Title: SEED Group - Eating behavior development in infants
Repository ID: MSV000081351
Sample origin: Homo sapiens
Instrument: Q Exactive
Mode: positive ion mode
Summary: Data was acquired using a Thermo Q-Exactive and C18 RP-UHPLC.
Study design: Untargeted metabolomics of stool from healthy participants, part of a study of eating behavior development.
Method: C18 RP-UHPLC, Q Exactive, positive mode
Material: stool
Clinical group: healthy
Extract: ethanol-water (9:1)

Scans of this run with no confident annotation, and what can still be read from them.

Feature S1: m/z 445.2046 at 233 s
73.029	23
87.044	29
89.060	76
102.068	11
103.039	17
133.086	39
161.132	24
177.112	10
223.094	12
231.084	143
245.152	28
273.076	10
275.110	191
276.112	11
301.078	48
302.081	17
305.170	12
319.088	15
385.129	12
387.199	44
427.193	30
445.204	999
Likely formula C19H34O10 ([M+Na]+, ion C19H34NaO10+). (p = 0.80).
Peak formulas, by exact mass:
73.029: C3H5O2+
87.044: C4H7O2+
89.060: C4H9O2+
103.039: C4H7O3+
161.132: C12H17+
177.112: C8H17O4+
223.094: C10H16NaO4+
231.084: C8H16NaO6+
245.152: C14H22NaO2+
275.110: C10H20NaO7+
427.193: C19H32NaO9+ loss of H2O
445.204: C19H34NaO10+ precursor

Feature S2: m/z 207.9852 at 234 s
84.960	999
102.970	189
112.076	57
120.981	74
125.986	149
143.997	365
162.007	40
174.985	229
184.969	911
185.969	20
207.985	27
Likely inorganic or metal-containing ion. (p = 0.80)

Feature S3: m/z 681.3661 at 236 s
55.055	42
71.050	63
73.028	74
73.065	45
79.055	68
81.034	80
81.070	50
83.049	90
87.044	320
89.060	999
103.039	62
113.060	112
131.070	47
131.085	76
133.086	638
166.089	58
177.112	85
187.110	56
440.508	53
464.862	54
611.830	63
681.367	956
Likely formula C30H58O15 ([M+Na]+, ion C30H58NaO15+). This ion alone may not settle the call. (p = 0.86).
Peak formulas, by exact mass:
55.055: C4H7+
71.050: C4H7O+
73.028: C3H5O2+
73.065: C4H9O+
79.055: C6H7+
81.034: C5H5O+
81.070: C6H9+
83.049: C5H7O+
87.044: C4H7O2+
89.060: C4H9O2+
103.039: C4H7O3+
113.060: C6H9O2+
131.070: C6H11O3+
131.085: C10H11+
177.112: C8H17O4+
681.367: C30H58NaO15+ precursor

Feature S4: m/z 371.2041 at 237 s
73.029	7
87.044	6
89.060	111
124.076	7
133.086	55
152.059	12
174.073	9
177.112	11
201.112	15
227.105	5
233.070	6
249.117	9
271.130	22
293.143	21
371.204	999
By mass alone: 124.076 C7H10NO+, 89.060 C4H9O2+, 87.044 C4H7O2+, 73.029 C3H5O2+. Candidate ion formulas, none certain: C17H32NaO7+ (score 0.39, explains 68%).

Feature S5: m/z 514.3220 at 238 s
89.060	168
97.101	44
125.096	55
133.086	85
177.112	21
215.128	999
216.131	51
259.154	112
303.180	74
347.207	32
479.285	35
Likely formula C23H44O11 ([M+NH4]+, ion C23H48NO11+). (p = 0.87).
Structure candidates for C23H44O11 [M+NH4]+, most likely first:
O=C(O)CCCCCCCC(=O)OCCOCCOCCOCCOCCOCCOCCO (in silico) (0.15)
O=C(CCCCCCCC(=O)OCCOCCOCCOCCO)OCCOCCOCCO (in silico) (0.07)
not listed (0.78)
Peak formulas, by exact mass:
89.060: C4H9O2+
97.101: C7H13+
125.096: C8H13O+
215.128: C11H19O4+
259.154: C13H23O5+

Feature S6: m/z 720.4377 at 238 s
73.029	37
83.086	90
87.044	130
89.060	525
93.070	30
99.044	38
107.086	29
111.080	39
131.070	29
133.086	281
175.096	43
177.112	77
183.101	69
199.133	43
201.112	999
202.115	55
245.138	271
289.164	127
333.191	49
Likely formula C32H62O16 ([M+NH4]+, ion C32H66NO16+). (p = 0.90).
Structure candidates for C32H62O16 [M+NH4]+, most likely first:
O=C(CCCCCCC(=O)OCCOCCOCCOCCOCCOCCO)OCCOCCOCCOCCOCCOCCO (in silico) (0.08)
O=C(O)CCCCCCC(=O)OCCOCCOCCOCCOCCOCCOCCOCCOCCOCCOCCOCCO (in silico) (0.08)
not listed (0.84)
Peak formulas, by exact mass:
83.086: C6H11+
87.044: C4H7O2+
89.060: C4H9O2+
175.096: C8H15O4+
177.112: C8H17O4+
183.101: C10H15O3+
199.133: C11H19O3+
201.112: C10H17O4+
245.138: C12H21O5+
289.164: C14H25O6+
333.191: C16H29O7+

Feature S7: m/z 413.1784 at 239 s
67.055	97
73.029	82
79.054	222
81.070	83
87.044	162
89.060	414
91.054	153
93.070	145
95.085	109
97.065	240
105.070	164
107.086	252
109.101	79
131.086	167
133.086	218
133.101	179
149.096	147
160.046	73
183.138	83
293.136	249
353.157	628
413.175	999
Mass differences fit C2H4O2 to 353.157. By mass alone: 149.096 C10H13O+, 131.086 C10H11+, 109.101 C8H13+, 107.086 C8H11+, 105.070 C8H9+, 97.065 C6H9O+, 95.085 C7H11+, 93.070 C7H9+, 91.054 C7H7+, 89.060 C4H9O2+, 87.044 C4H7O2+, 81.070 C6H9+, 79.054 C6H7+, 73.029 C3H5O2+, 67.055 C5H7+. Candidate ion formulas, none certain: C18H30NaO9+ (score 0.26, explains 100%).

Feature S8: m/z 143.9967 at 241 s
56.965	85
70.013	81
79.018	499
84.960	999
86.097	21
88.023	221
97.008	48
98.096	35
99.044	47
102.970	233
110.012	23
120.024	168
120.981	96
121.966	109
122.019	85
Likely inorganic or metal-containing ion. This scan alone may not settle the call. (p = 0.78)

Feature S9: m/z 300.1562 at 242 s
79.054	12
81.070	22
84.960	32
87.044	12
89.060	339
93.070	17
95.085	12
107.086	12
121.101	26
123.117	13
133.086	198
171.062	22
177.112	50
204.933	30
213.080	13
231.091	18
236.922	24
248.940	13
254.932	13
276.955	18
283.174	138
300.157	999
By mass alone: 121.101 C9H13+, 93.070 C7H9+, 89.060 C4H9O2+, 81.070 C6H9+.

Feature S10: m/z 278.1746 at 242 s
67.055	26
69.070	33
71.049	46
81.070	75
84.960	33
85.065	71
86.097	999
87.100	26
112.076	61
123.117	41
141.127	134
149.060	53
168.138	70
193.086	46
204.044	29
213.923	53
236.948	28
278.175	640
[M+H]+ of C16H23NO3, probably O=C(CCCCc1ccc(O)c(O)c1)N1CCCCC1. Likely class: Piperidines. (p = 0.77).
Structure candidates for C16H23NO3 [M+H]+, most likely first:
O=C(CCCCc1ccc(O)c(O)c1)N1CCCCC1 (0.77)
not listed (0.23)
Peak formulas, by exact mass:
71.049: C4H7O+
81.070: C6H9+
85.065: C5H9O+
86.097: C5H12N+ (*N1CCCCC1)
112.076: C6H10NO+ (*C(=O)N1CCCCC1)
123.117: C9H15+
141.127: C9H17O+
149.060: C9H9O2+
168.138: C10H18NO+ (*CCCCC(=O)N1CCCCC1)
193.086: C11H13O3+ (*C(=O)CCCCc1ccc(O)c(O)c1)
278.175: C16H24NO3+ precursor

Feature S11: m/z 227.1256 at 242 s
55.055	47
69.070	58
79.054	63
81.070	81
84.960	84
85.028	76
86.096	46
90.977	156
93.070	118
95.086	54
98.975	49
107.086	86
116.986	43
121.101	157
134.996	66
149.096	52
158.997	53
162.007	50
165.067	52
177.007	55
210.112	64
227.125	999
By mass alone: 86.096 C5H12N+, 69.070 C5H9+, 55.055 C4H7+.

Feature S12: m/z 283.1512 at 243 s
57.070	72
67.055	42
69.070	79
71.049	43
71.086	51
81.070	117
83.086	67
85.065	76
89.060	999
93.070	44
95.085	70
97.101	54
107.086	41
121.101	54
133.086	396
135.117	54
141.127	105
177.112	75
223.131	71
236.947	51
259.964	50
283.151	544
Best ion formula, uncertain: C13H24NaO5+. (p = 0.83).
Peak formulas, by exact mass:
57.070: C4H9+
67.055: C5H7+
69.070: C5H9+
71.049: C4H7O+
71.086: C5H11+
81.070: C6H9+
83.086: C6H11+
85.065: C5H9O+
89.060: C4H9O2+
93.070: C7H9+
95.085: C7H11+
97.101: C7H13+
107.086: C8H11+
121.101: C9H13+
135.117: C10H15+
141.127: C9H17O+
177.112: C8H17O4+
223.131: C11H20NaO3+ loss of C2H4O2
283.151: C13H24NaO5+ precursor

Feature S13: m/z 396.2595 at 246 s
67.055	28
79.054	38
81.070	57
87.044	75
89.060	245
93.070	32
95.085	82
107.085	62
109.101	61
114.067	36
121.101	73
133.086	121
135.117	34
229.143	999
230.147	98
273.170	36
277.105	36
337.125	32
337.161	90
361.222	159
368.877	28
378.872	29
Mass differences fit H2O + NH3 to 361.222. By mass alone: 121.101 C9H13+, 109.101 C8H13+, 107.085 C8H11+, 95.085 C7H11+, 89.060 C4H9O2+, 87.044 C4H7O2+, 81.070 C6H9+.

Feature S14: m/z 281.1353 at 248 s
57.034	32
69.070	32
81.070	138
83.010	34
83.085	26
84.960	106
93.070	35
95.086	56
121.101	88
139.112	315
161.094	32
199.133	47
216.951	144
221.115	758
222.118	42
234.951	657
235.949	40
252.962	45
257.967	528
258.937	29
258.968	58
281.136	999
Likely metal adduct ion. (p = 0.56)

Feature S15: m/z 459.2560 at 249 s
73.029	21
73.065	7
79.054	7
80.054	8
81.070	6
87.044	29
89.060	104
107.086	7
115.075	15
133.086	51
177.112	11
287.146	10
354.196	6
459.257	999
Best ion formula, uncertain: C19H35N6O7+. This spectrum alone may not be enough to confirm it. (p = 0.58).
Structure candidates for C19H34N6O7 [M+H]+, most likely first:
CC(C)CC(NC(=O)C(CCC(N)=O)NC(=O)C(CCC(N)=O)NC(=O)C(C)N)C(=O)O (in silico) (0.08)
CCC(C)C(NC(=O)C(CCC(N)=O)NC(=O)C(CCC(N)=O)NC(=O)C(C)N)C(=O)O (in silico) (0.03)
not listed (0.89)
Peak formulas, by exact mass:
73.029: C3H5O2+
73.065: C4H9O+
79.054: C6H7+
81.070: C6H9+
87.044: C4H7O2+
89.060: C4H9O2+
107.086: C8H11+
115.075: C6H11O2+
177.112: C8H17O4+
287.146: C10H19N6O4+
459.257: C19H35N6O7+ precursor

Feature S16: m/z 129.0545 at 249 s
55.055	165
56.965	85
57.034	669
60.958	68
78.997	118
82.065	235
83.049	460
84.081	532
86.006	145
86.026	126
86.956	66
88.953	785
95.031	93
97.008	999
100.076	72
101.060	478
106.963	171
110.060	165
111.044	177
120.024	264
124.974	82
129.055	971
Mass differences fit H2O to 111.044, CO to 101.060, CH2O2 to 83.049, C2H2O3 to 55.055. By mass alone: 111.044 C6H7O2+, 101.060 C5H9O2+, 83.049 C5H7O+, 57.034 C3H5O+, 55.055 C4H7+.

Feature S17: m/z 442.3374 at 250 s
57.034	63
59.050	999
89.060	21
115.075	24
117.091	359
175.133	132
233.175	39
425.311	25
[M+NH4]+ of C21H44O8, probably PPG (7), CC(O)COC(C)COC(C)COC(C)COC(C)COC(C)COC(C)CO. Likely class: Organooxygen compounds. (p = 0.86).
Structure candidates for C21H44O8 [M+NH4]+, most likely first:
PPG (7), CC(O)COC(C)COC(C)COC(C)COC(C)COC(C)COC(C)CO (0.86)
CC(O)COCC(C)OCC(C)OCC(C)OCC(C)OCC(C)OCC(C)O (0.03)
not listed (0.11)
Peak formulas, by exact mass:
57.034: C3H5O+
59.050: C3H7O+
117.091: C6H13O2+
175.133: C9H19O3+

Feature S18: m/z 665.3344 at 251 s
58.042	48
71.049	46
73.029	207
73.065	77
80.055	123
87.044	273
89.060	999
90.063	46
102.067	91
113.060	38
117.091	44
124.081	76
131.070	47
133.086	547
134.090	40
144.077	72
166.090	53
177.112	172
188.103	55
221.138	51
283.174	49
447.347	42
Likely formula C29H54O15 ([M+Na]+, ion C29H54NaO15+). Likely class: Carboxylic acids and derivatives. This ion alone may not settle the call. (p = 0.89).
Peak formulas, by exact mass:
71.049: C4H7O+
73.029: C3H5O2+
73.065: C4H9O+
87.044: C4H7O2+
89.060: C4H9O2+
117.091: C6H13O2+
131.070: C6H11O3+
177.112: C8H17O4+
221.138: C10H21O5+
283.174: C12H27O7+

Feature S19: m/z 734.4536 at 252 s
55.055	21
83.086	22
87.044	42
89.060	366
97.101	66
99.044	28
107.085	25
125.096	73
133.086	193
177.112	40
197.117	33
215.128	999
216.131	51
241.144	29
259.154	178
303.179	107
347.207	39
Likely formula C33H64O16 ([M+NH4]+, ion C33H68NO16+). (p = 0.86).
Peak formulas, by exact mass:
87.044: C4H7O2+
89.060: C4H9O2+
97.101: C7H13+
125.096: C8H13O+
215.128: C11H19O4+
259.154: C13H23O5+
303.179: C15H27O6+

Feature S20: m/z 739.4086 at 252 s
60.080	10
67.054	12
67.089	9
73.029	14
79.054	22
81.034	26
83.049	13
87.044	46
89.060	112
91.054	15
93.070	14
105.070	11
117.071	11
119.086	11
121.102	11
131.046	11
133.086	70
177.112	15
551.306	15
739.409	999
Likely formula C33H64O16 ([M+Na]+, ion C33H64NaO16+). This ion alone may not settle the call. (p = 0.87).
Peak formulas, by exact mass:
67.054: C5H7+
73.029: C3H5O2+
79.054: C6H7+
81.034: C5H5O+
83.049: C5H7O+
87.044: C4H7O2+
89.060: C4H9O2+
91.054: C7H7+
93.070: C7H9+
105.070: C8H9+
117.071: C9H9+
119.086: C9H11+
121.102: C9H13+
177.112: C8H17O4+
739.409: C33H64NaO16+ precursor

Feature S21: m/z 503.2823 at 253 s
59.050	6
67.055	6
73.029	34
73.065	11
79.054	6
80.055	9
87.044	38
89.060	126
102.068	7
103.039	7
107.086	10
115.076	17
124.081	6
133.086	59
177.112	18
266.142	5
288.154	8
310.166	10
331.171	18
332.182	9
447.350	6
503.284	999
Likely formula C23H44O10 ([M+Na]+, ion C23H44NaO10+). This ion alone may not settle the call. (p = 0.77).
Peak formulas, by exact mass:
59.050: C3H7O+
67.055: C5H7+
73.029: C3H5O2+
73.065: C4H9O+
79.054: C6H7+
87.044: C4H7O2+
89.060: C4H9O2+
103.039: C4H7O3+
107.086: C8H11+
115.076: C6H11O2+
177.112: C8H17O4+
331.171: C14H28NaO7+
503.284: C23H44NaO10+ precursor

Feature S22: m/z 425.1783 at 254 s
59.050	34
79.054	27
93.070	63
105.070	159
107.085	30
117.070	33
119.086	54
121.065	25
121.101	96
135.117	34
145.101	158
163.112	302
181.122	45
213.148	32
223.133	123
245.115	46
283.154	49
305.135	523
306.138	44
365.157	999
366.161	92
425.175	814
Mass differences fit C2H4O2 to 365.157. By mass alone: 163.112 C11H15O+, 145.101 C11H13+, 121.101 C9H13+, 119.086 C9H11+, 105.070 C8H9+, 93.070 C7H9+. Candidate ion formulas, none certain: C19H30NaO9+ (score 0.22, explains 92%).
